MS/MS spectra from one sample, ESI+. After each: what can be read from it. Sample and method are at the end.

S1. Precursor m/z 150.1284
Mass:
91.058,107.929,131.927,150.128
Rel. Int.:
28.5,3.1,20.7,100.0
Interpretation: Best ion formula, uncertain: C10H16N+. Eluted at 1.1 min.

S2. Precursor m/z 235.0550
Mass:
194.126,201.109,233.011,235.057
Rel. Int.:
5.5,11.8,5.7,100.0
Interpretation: Best ion formula, uncertain: C10H12NaO5+. Another ion of the same compound would help confirm this. Eluted at 2.0 min.

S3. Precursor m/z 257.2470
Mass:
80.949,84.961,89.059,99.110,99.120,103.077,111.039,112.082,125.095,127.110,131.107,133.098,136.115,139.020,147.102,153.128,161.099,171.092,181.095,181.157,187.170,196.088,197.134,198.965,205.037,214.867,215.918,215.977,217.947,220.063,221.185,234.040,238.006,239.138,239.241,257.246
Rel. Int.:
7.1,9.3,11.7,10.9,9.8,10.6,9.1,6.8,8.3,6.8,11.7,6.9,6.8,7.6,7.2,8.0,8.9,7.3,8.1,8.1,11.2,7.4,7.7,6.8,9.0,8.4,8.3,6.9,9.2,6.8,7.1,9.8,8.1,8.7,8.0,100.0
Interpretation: Best ion formula, uncertain: C16H33O2+. Eluted at 2.4 min.

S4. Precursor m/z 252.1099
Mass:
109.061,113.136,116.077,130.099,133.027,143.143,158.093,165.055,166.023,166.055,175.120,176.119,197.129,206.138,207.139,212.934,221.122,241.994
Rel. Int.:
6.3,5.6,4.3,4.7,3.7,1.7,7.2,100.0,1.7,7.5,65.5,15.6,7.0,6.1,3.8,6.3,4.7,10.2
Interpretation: Formula candidates: C8H19N3O4P+ (58% of fragment height). Eluted at 2.8 min.

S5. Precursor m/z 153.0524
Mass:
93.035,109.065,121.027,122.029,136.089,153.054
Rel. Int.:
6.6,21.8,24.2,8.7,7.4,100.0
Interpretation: [M+Na]+ of C6H10O3; best candidate, uncertain: Methyl levulinate, COC(=O)CCC(C)=O. Eluted at 3.0 min.

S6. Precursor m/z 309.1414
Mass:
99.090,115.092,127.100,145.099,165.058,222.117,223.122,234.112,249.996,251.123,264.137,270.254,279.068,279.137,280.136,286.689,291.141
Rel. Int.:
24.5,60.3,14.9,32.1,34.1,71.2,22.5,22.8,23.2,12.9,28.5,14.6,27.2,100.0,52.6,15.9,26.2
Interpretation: Mass differences fit C2H5NO2 to 234.112. Fragments with one fitting formula: 99.090 C5H11N2+. Eluted at 3.1 min.

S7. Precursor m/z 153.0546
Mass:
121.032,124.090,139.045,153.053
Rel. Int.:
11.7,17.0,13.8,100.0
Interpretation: Best ion formula, uncertain: C8H9O3+. Eluted at 3.6 min.

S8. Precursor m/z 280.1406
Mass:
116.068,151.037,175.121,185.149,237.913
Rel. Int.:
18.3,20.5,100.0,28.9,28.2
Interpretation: Unassigned. Eluted at 3.8 min.

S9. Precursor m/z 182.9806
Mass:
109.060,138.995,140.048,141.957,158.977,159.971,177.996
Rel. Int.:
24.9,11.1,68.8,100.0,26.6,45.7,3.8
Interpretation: Reads as inorganic or metal-containing ion. This scan alone may not settle the call. (p = 0.73). Eluted at 4.9 min.

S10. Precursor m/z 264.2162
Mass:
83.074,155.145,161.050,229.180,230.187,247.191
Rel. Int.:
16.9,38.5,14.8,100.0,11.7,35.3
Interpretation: A weak lead: MG 10:0, C13H26O4, [M+NH4]+. (p = 0.61). Eluted at 5.1 min.
Fragment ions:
- m/z 247.191 C13H27O4+ (loss of NH3)
- m/z 229.180 C13H25O3+ (loss of H2O + NH3)

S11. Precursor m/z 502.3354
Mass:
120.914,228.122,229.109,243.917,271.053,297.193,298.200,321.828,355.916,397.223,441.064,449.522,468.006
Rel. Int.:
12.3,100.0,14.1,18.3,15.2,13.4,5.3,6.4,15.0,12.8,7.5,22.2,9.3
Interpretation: Formula candidates: C26H48NO8+ (46% of fragment height). Eluted at 5.9 min.

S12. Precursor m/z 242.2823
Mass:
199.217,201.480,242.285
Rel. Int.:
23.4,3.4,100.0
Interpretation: Best ion formula, uncertain: C16H36N+. This scan alone may not settle the call. Eluted at 6.0 min.

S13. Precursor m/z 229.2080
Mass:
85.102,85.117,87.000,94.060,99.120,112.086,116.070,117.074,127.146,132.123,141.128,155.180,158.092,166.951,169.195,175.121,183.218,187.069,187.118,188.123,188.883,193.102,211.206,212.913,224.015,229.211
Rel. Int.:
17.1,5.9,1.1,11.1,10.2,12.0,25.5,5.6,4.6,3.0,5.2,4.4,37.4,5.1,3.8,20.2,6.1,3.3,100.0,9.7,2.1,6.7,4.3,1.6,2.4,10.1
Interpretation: No confident match or formula. Eluted at 6.1 min.

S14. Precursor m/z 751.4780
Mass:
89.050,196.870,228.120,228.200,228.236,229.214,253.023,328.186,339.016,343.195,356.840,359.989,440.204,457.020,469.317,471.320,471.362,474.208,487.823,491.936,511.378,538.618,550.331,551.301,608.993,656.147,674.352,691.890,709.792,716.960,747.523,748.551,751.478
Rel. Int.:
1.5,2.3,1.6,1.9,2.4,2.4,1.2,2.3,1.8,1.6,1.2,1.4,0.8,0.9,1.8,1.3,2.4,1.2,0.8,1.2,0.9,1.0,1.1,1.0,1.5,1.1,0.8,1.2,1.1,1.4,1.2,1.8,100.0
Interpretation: The ion is C36H72NaO14+. Another ion of the same compound would help confirm this. Eluted at 6.3 min.

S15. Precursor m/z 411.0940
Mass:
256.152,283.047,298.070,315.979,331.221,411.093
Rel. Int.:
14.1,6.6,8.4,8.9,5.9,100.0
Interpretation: Best ion formula, uncertain: C17H17ClN6NaO3+. Eluted at 6.4 min.

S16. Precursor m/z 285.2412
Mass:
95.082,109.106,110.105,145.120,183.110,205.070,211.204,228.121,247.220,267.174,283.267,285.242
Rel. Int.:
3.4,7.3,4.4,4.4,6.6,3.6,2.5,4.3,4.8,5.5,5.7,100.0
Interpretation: The ion is C17H33O3+. Another ion of the same compound would help confirm this. Eluted at 6.5 min.

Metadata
Instrument: maXis
Preparation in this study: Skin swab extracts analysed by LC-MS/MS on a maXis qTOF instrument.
This injection: material: Jergens body product (lotion); run type: standard
Study: skin swabs
MassIVE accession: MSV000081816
